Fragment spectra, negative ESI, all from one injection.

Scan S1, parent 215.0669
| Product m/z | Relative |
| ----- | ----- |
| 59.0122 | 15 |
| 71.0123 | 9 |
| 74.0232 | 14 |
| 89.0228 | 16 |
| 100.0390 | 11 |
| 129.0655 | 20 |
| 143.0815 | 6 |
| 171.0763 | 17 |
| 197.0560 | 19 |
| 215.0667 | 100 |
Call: Precursor loses H2O to 197.0560, CO2 to 171.0763, C3H2O3 to 129.0655. The spectrum may be mixed. Eluted at 0.2 min. Energy setting: 32.5.

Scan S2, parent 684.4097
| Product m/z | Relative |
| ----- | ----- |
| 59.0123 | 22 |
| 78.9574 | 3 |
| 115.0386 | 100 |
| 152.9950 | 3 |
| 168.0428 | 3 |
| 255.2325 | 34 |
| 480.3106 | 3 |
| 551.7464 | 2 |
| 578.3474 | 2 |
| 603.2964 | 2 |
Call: Unknown. Eluted at 2.2 min. Energy setting: 32.5.

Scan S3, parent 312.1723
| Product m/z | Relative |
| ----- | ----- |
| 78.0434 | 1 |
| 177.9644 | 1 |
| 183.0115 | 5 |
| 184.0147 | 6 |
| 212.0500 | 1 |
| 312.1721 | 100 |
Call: The ion is C17H27O3S-. What was isolated is the M+1 isotope of that ion. Eluted at 1.7 min. Energy setting: 32.5.

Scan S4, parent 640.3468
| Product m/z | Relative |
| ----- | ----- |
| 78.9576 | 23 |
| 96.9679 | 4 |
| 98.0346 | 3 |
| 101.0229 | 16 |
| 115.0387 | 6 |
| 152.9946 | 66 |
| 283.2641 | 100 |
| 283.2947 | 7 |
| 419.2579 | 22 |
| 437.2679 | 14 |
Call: The ion is C29H55NO12P-. This ion alone may not settle the call. Eluted at 2.2 min. Energy setting: 32.5.

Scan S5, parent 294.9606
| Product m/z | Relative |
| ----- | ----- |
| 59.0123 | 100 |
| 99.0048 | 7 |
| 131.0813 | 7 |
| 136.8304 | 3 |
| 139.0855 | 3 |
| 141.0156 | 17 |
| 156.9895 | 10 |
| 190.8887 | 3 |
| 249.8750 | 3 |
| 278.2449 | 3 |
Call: Reads as salt cluster ion (C4H10O9PNaK-). Eluted at 0.3 min. Energy setting: 32.5.

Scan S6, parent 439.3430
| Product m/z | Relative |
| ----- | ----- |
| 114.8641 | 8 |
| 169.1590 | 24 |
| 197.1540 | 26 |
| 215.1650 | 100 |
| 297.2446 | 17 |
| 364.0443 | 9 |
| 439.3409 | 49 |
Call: Tentative composition C26H47O5-. Eluted at 2.2 min. Energy setting: 32.5.
Peak formulas, by exact mass: 169.1590 C11H21O- | 197.1540 C12H21O2- | 215.1650 C12H23O3- | 439.3409 C26H47O5- (precursor)

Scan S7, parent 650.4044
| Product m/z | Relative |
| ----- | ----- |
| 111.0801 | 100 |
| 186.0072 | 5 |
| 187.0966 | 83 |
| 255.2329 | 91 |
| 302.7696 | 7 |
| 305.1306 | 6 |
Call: The ion is C32H61NO10P-. Class: Glycerophospholipids. Eluted at 2.0 min. Energy setting: 32.5.
Peak formulas, by exact mass: 187.0966 C9H15O4- | 255.2329 C16H31O2- | 305.1306 C17H22O3P-

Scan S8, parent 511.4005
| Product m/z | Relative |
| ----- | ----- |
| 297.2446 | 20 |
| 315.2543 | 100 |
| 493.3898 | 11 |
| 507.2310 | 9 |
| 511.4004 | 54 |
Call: Tentative composition C30H55O6-. Eluted at 2.1 min. Energy setting: 32.5.
Candidates for C30H56O6 [M-H]-, with the chance of each: 10,10-di(hexanoyloxy)octadecanoic acid, CCCCCCCCC(CCCCCCCCC(=O)O)(OC(=O)CCCCC)OC(=O)CCCCC (0.12) | not listed (0.88)
Peak formulas, by exact mass: 315.2543 C18H35O4- (C12H20O2 lost) | 493.3898 C30H53O5- (H2O lost) | 511.4004 C30H55O6- (precursor)

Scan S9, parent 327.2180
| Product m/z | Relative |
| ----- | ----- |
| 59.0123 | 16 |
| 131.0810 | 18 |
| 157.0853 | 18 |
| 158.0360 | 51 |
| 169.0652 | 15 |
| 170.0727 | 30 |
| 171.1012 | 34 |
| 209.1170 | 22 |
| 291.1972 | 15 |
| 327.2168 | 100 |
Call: Tentative composition C18H31O5-. A better scan would help confirm this. Eluted at 0.4 min. Energy setting: 32.5.

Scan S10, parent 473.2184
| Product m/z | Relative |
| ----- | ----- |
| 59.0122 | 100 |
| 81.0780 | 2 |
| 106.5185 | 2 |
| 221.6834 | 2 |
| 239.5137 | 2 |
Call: Tentative composition C26H33O8-. A better scan would help confirm this. Much of the strong signal is not assigned to this ion. Eluted at 1.4 min. Energy setting: 32.5.

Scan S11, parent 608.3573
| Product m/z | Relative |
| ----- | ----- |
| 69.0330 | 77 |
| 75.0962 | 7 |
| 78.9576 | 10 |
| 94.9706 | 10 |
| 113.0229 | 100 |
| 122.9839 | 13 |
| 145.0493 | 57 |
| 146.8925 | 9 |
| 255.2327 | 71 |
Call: The ion is C29H55NO10P-. Much of the strong signal is not assigned to this ion. Eluted at 1.9 min. Energy setting: 32.5.

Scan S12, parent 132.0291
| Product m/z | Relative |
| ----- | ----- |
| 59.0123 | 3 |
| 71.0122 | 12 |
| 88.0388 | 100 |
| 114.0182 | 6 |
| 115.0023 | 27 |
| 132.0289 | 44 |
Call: Precursor loses NH3 to 115.0023, CO2 to 88.0388. Eluted at 0.2 min. Energy setting: 32.5.

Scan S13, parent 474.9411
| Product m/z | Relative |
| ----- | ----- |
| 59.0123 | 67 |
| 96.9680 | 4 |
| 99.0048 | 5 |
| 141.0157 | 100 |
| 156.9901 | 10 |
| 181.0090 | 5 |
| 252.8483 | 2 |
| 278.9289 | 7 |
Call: Reads as salt cluster ion (C8H16O13PNa2K2-). Eluted at 0.3 min. Energy setting: 32.5.

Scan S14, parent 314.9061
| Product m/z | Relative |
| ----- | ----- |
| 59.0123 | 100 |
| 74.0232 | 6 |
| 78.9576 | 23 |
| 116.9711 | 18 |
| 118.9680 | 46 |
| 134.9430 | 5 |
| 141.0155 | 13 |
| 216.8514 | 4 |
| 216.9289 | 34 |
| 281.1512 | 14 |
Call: Reads as inorganic or metal-containing ion. The spectrum may be mixed. Eluted at 0.3 min. Energy setting: 32.5.

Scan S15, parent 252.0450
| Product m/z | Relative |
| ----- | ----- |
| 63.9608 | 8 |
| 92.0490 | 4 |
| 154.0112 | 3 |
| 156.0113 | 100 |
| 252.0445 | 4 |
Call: Likely formula C10H11N3O3S ([M-H]-, ion C10H10N3O3S-). The call may need more than this one scan. Eluted at 0.2 min. Energy setting: 32.5.
Peak formulas, by exact mass: 156.0113 C6H6NO2S- (C4H4N2O lost) | 252.0445 C10H10N3O3S- (precursor)

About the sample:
Source: Homo sapiens
Instrument: Thermo Q Exactive Orbitrap
Extract: methanol
Clinical group: healthy control
Material: whole blood
Method: reversed-phase C18, negative mode
Sample: sample source: Whole blood; chromatography: Reversed phase; Phenomenex Kinetex C18 (30 x 2.1mm,1.7um)
Title: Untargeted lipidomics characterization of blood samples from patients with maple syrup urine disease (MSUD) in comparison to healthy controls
